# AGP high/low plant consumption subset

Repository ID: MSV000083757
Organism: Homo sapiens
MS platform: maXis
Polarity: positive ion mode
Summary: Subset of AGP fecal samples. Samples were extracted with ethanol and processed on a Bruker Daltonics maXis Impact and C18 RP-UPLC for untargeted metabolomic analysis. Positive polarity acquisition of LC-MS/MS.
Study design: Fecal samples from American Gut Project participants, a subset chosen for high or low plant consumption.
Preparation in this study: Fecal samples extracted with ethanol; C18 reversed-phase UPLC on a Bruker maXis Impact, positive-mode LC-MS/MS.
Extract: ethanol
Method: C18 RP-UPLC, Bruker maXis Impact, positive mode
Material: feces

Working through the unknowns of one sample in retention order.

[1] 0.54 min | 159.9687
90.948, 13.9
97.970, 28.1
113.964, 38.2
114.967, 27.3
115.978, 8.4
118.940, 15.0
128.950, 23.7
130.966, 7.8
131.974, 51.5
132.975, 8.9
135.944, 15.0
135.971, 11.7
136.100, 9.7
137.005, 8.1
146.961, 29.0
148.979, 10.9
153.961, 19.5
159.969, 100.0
Likely inorganic or metal-containing ion.

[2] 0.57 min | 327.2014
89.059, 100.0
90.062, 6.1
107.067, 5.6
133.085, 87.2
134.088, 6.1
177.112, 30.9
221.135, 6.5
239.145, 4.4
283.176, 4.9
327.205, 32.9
Best structure, with high confidence: heptaethylene glycol, OCCOCCOCCOCCOCCOCCOCCO (C14H30O8, [M+H]+). Class: Organooxygen compounds. A better scan would help confirm this.
Peaks: m/z 89.059 C4H9O2+; m/z 133.085 C6H13O3+; m/z 177.112 C8H17O4+; m/z 283.176 C12H27O7+ loss of C2H4O
Structure candidates for C14H30O8 [M+H]+, most likely first: heptaethylene glycol, OCCOCCOCCOCCOCCOCCOCCO: 0.93; not listed: 0.07

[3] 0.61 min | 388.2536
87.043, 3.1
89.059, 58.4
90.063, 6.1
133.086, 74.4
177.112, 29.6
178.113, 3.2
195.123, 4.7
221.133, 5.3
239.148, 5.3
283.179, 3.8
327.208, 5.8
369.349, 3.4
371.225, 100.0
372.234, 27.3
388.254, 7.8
[M+NH4]+ of C16H34O9; best candidate, uncertain: Octaethylene glycol, OCCOCCOCCOCCOCCOCCOCCOCCO. Class: Organooxygen compounds.
Peaks: m/z 89.059 C4H9O2+; m/z 133.086 C6H13O3+; m/z 177.112 C8H17O4+; m/z 195.123 C8H19O5+; m/z 239.148 C10H23O6+; m/z 371.225 C16H35O9+ loss of NH3; m/z 388.254 C16H38NO9+ precursor
Structure candidates for C16H34O9 [M+NH4]+, most likely first: Octaethylene glycol, OCCOCCOCCOCCOCCOCCOCCOCCO: 0.56; not listed: 0.44

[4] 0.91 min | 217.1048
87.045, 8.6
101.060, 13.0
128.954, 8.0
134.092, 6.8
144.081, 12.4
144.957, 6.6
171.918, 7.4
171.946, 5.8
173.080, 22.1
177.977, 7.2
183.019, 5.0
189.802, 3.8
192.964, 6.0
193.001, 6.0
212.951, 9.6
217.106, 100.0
Ion formula probably C9H14N4NaO+. A better scan would help confirm this.

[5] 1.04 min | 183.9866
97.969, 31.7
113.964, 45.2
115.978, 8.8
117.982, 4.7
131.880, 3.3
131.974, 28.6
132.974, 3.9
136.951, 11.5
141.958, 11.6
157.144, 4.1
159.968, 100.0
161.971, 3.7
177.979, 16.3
Likely inorganic or metal-containing ion.

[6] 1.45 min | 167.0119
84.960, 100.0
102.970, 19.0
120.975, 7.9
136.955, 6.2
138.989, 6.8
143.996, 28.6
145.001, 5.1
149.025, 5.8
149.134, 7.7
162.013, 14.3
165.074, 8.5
Likely inorganic or metal-containing ion.

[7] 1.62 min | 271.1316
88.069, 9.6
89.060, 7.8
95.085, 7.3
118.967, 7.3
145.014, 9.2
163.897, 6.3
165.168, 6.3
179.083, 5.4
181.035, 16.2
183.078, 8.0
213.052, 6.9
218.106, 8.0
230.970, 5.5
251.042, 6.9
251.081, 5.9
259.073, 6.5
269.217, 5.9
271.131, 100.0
Small ions: 95.085 C7H11+, 89.060 C4H9O2+. Often a marker: 89.060 (polyethylene glycol unit); isomers are possible.

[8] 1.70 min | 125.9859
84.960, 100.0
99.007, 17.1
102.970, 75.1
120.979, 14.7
Reads as calcium adduct ion (CaC3H4NO2+).
